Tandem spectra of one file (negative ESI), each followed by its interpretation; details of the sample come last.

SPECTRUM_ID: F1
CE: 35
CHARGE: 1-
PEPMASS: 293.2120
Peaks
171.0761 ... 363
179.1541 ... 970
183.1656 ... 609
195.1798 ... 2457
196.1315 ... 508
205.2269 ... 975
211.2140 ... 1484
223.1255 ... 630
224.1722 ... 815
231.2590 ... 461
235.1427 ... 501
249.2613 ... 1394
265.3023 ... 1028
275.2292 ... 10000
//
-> Tentative composition C18H29O3-. A better scan would help confirm this. Much of the strong signal is not assigned to this ion. RT = 83.7 min

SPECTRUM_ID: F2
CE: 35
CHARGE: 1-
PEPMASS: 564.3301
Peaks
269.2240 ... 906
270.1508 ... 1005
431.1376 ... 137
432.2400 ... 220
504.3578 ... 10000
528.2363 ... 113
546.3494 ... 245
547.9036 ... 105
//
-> Tentative composition C27H51NO9P-. A better scan would help confirm this. RT = 83.6 min

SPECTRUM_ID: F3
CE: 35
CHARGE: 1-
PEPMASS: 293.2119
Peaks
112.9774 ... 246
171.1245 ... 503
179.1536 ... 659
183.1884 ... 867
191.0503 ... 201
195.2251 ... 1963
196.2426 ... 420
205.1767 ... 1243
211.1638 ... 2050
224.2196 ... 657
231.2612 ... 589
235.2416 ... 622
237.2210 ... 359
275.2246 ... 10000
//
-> Tentative composition C18H29O3-. A better scan would help confirm this. Much of the strong signal is not assigned to this ion. RT = 83.7 min

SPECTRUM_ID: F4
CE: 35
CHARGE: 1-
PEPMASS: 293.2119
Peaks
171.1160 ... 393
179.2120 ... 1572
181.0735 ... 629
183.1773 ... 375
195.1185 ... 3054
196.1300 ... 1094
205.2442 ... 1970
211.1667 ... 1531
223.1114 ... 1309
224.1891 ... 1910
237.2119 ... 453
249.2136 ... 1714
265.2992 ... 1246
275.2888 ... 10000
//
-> Tentative composition C18H29O3-. Much of the strong signal is not assigned to this ion. RT = 83.8 min

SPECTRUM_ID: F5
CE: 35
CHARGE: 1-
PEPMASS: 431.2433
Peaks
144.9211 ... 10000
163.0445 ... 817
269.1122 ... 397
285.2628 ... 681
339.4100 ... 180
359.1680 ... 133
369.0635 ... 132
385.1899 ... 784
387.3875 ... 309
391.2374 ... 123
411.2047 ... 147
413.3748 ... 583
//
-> Tentative composition C25H35O6-. A better scan would help confirm this. Much of the strong signal is not assigned to this ion. RT = 83.7 min

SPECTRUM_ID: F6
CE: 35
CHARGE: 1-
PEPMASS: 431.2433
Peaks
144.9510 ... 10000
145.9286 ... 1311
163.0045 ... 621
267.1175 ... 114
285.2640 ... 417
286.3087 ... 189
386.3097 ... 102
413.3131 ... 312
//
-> Tentative composition C25H35O6-. A better scan would help confirm this. Much of the strong signal is not assigned to this ion. RT = 83.6 min

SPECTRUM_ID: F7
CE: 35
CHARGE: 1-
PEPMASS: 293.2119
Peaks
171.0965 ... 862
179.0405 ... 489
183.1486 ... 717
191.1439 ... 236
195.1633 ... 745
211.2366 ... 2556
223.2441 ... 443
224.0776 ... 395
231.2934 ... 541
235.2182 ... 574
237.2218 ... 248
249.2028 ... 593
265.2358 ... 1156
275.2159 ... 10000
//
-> Tentative composition C18H29O3-. A better scan would help confirm this. Much of the strong signal is not assigned to this ion. RT = 83.6 min

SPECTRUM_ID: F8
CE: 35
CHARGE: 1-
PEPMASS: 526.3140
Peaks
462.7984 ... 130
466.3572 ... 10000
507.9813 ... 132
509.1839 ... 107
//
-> Tentative composition C24H49NO9P-. A better scan would help confirm this. Much of the strong signal is not assigned to this ion. RT = 83.7 min

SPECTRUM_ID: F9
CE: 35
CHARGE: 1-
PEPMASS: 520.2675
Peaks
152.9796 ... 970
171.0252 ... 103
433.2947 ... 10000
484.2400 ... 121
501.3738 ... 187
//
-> Tentative composition C24H43NO9P-. A better scan would help confirm this. Much of the strong signal is not assigned to this ion. RT = 83.8 min

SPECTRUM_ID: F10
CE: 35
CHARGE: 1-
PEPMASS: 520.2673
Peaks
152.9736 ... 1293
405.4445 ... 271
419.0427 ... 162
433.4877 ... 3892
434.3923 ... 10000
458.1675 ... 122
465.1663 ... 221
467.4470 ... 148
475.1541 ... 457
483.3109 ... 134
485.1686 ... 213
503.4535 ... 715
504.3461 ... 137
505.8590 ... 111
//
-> Tentative composition C24H43NO9P-. A better scan would help confirm this. Much of the strong signal is not assigned to this ion. RT = 83.7 min

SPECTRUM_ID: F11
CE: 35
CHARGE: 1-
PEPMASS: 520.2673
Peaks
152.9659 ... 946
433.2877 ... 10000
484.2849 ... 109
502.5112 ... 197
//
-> Tentative composition C24H43NO9P-. A better scan would help confirm this. Much of the strong signal is not assigned to this ion. RT = 83.7 min

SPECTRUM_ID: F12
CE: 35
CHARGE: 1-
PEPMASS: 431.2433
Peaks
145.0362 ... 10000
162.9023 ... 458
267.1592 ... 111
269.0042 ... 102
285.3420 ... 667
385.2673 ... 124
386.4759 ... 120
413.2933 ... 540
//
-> Tentative composition C25H35O6-. A better scan would help confirm this. Much of the strong signal is not assigned to this ion. RT = 83.6 min

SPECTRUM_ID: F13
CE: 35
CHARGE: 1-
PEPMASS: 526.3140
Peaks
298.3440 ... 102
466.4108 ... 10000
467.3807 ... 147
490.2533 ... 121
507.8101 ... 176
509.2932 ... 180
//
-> Tentative composition C24H49NO9P-. A better scan would help confirm this. Much of the strong signal is not assigned to this ion. RT = 83.7 min

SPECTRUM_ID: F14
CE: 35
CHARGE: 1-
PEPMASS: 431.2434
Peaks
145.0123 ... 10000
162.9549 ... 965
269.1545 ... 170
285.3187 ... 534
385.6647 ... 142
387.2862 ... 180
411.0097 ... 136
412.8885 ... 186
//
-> Tentative composition C25H35O6-. A better scan would help confirm this. Much of the strong signal is not assigned to this ion. RT = 83.7 min

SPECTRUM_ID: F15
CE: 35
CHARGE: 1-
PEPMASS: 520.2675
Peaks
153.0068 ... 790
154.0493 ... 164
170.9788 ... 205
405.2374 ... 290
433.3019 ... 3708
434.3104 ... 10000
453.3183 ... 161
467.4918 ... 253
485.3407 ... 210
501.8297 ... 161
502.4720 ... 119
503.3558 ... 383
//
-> Tentative composition C24H43NO9P-. A better scan would help confirm this. Much of the strong signal is not assigned to this ion. RT = 83.7 min

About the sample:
Listed for the study as a whole: Petroselinum crispum, blank sample
Mass spectrometer: LTQ-FT (Thermo Fisher Scientific)
Run details: organism: Petroselinum crispum; treatment: cultivation shelf grown; tissue: shoot; cultivar: Paramount
Dataset: LC-MS analysis of parsley
